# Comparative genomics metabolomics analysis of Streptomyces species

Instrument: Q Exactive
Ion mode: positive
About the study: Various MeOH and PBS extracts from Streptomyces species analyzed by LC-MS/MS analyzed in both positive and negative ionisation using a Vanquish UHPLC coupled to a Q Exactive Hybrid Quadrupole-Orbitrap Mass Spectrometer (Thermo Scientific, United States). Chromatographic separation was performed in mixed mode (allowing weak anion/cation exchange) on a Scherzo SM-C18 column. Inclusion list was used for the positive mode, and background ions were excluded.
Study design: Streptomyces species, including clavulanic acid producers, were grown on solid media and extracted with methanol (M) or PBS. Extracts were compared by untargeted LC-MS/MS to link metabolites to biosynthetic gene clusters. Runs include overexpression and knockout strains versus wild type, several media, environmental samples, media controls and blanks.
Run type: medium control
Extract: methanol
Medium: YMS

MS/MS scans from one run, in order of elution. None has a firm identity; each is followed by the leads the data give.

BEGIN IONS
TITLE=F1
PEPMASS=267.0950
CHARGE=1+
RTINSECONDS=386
74.061 37
120.081 14
121.085 18
136.062 999
152.057 37
167.090 13
180.063 47 C7H11NNaO3+ loss of C3H5NO2
181.067 113
209.129 13
240.103 181
END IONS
C10H16N2NaO5+; most likely C10H16N2O5 as [M+Na]+. No structure assigned. This ion alone may not settle the call. Confidence 0.78.

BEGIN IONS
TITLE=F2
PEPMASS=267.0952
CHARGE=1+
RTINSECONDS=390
74.061 67 C3H8NO+ loss of C7H8NNaO4
75.064 20
120.081 25
121.084 24
136.062 999
152.057 52
167.090 34
180.063 63 C7H11NNaO3+ loss of C3H5NO2
181.067 128
240.104 220
END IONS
C10H16N2NaO5+; most likely C10H16N2O5 as [M+Na]+. No structure assigned. This ion alone may not settle the call. Confidence 0.77.

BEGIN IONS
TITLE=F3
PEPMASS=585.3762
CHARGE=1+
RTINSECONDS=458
70.066 186 C4H8N+
84.081 246 C5H10N+
102.092 999 C5H12NO+
123.117 194 C9H15+
128.107 76 C7H14NO+
136.062 94
145.049 128 C6H9O4+
202.107 450 C9H16NO4+
284.186 81 C15H26NO4+
585.376 978 C30H53N2O9+ precursor
END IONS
Best ion formula, uncertain: C30H53N2O9+. This scan alone may not settle the call. Confidence 0.59.

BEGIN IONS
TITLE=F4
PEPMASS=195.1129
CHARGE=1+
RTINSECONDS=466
70.066 599 C4H8N+ loss of C6H7NO2
72.081 520 C4H10N+ loss of C6H5NO2
81.045 279 C4H5N2+ loss of C6H10O2
83.061 729 C4H7N2+ loss of C6H8O2
98.061 263 C5H8NO+ loss of C5H7NO
109.076 322 C6H9N2+ loss of C4H6O2
134.096 266 C9H12N+ loss of CH3NO2
137.071 690 C7H9N2O+ loss of C3H6O
169.134 251
179.082 999 C9H11N2O2+ loss of CH4
END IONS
Composition C10H15N2O2+; not identified further. This scan alone may not settle the call. Confidence 0.97.

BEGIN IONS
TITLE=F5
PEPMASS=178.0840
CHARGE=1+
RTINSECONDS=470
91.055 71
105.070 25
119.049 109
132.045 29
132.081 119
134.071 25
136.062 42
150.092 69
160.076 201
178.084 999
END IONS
Composition C8H13NNaO2+; not identified further. This ion alone may not settle the call.

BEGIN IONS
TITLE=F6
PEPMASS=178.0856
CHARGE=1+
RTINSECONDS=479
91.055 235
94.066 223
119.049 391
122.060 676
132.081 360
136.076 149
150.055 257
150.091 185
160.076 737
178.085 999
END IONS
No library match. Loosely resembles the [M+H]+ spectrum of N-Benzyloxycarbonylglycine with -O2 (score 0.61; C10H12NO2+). Candidate ion formulas, none certain: C10H12NO2+ (76% of fragment height). Assuming C10H12NO2+: peaks explained: 160.076 C10H10NO+, 150.091 C9H12NO+, 150.055 C8H8NO2+, 136.076 C8H10NO+, 132.081 C9H10N+, 122.060 C7H8NO+, 119.049 C8H7O+, 94.066 C6H8N+, 91.055 C7H7+. Precursor loses H2O to 160.076, CO to 150.091, C2H4 to 150.055, CH2O2 to 132.081.

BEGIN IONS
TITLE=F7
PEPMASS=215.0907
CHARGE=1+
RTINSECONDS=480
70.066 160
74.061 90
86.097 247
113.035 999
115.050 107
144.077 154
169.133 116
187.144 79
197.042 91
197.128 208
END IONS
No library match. No confident formula. Low-mass fragments fit 144.077 C5H10N3O2+.

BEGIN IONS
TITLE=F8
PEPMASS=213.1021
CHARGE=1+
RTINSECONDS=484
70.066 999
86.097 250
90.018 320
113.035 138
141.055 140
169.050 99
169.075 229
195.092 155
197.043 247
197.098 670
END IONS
C13H13N2O+; most likely C13H12N2O as [M+H]+. No structure assigned.

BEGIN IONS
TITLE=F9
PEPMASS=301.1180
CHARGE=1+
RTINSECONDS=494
144.081 47 C10H10N+ loss of C6H7NO4
184.170 51
185.071 165 C11H9N2O+ loss of C5H8O3
211.087 320 C13H11N2O+ loss of C3H6O3
235.086 92 C15H11N2O+ loss of CH6O3
239.081 180 C14H11N2O2+ loss of C2H6O2
247.086 86 C16H11N2O+ loss of 3 H2O
265.097 55 C16H13N2O2+ loss of 2 H2O
283.108 999 C16H15N2O3+ loss of H2O
301.119 124 C16H17N2O4+ precursor
END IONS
[M+H]+ of C16H16N2O4; best candidate, uncertain: 3,4,5-trihydroxy-1-(9H-pyrido[3,4-b]indol-1-yl)pentan-1-one, O=C(CC(O)C(O)CO)c1nccc2c1[nH]c1ccccc12. Likely class: Harmala alkaloids. Confidence 0.63.
Possible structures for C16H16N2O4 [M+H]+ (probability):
  3,4,5-trihydroxy-1-(9H-pyrido[3,4-b]indol-1-yl)pentan-1-one, O=C(CC(O)C(O)CO)c1nccc2c1[nH]c1ccccc12 0.63
  3,4,5-trihydroxy-2-(9H-pyrido[3,4-b]indol-1-yl)pentanal, O=CC(c1nccc2c1[nH]c1ccccc12)C(O)C(O)CO 0.03
  none of these 0.34

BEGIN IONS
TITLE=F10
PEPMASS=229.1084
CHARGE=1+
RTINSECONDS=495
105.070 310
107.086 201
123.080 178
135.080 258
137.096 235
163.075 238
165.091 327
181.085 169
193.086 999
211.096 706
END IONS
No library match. No confident formula. Low-mass fragments fit 137.096 C9H13O+, 135.080 C9H11O+, 123.080 C8H11O+, 107.086 C8H11+, 105.070 C8H9+.

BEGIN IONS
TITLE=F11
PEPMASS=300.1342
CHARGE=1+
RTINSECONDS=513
70.066 227 C4H8N+
84.081 673 C5H10N+
116.071 181 C5H10NO2+ loss of C11H8N2O
185.071 215 C11H9N2O+ loss of C5H9NO2
211.087 429 C13H11N2O+ loss of C3H7NO2
235.087 193 C15H11N2O+ loss of CH7NO2
237.196 188
239.081 221 C14H11N2O2+ loss of C2H7NO
283.105 999
283.204 320
END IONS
Best ion formula, uncertain: C16H18N3O3+. The call may need more than this one scan. Confidence 0.74.
Possible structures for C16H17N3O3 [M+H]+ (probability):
  O=C1C2CC3(O)c4ccccc4NC3N2C(=O)C2CCCN12 0.22
  none of these 0.78

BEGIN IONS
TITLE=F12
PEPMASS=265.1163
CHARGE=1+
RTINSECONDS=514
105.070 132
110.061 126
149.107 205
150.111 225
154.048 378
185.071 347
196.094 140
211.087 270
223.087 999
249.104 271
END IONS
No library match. No confident formula. Low-mass fragments fit 149.107 C9H13N2+, 110.061 C6H8NO+, 105.070 C8H9+.

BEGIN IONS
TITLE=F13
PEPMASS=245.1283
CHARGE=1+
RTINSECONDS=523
70.066 999 C4H8N+ loss of C10H9NO2
71.069 382
98.060 110 C5H8NO+ loss of C9H9NO
99.064 57
120.081 511 C8H10N+ loss of C6H7NO2
121.084 613
154.074 277 C7H10N2O2+•
155.077 272
173.115 171
218.137 235
END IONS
Likely cyclo(L-Phe-D-Pro), O=C1NC(Cc2ccccc2)C(=O)N2CCCC12 or a close isomer (C14H16N2O2, [M+H]+). Confidence 0.88.
Possible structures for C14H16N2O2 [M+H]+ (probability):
  cyclo(L-Phe-D-Pro), O=C1NC(Cc2ccccc2)C(=O)N2CCCC12 0.88
  none of these 0.12

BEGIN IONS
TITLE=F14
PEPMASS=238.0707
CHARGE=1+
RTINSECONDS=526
81.034 56 C5H5O+ loss of C6H7NO4
84.045 339 C4H6NO+ loss of C7H6O4
96.045 77 C5H6NO+ loss of C6H6O4
107.049 56 C7H7O+ loss of C4H5NO4
114.055 726 C5H8NO2+ loss of C6H4O3
142.050 999 C6H8NO3+ loss of C5H4O2
164.070 192 C9H10NO2+ loss of C2H2O3
170.045 56 C7H8NO4+ loss of C4H4O
192.065 64 C10H10NO3+ loss of CH2O2
238.071 75 C11H12NO5+ precursor
END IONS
[M+H]+ of C11H11NO5; best candidate, uncertain: O=C(CN1C(=O)CCC1C(=O)O)c1ccco1. Likely class: Carboxylic acids and derivatives. Confidence 0.69.
Possible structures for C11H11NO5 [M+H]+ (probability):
  O=C(CN1C(=O)CCC1C(=O)O)c1ccco1 0.69
  none of these 0.31

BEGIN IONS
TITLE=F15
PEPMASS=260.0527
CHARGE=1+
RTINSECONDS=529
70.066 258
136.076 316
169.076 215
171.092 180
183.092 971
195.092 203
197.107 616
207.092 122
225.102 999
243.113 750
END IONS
Composition C11H11NNaO5+; not identified further. This ion alone may not settle the call. Much of the strong signal is not assigned to this ion.
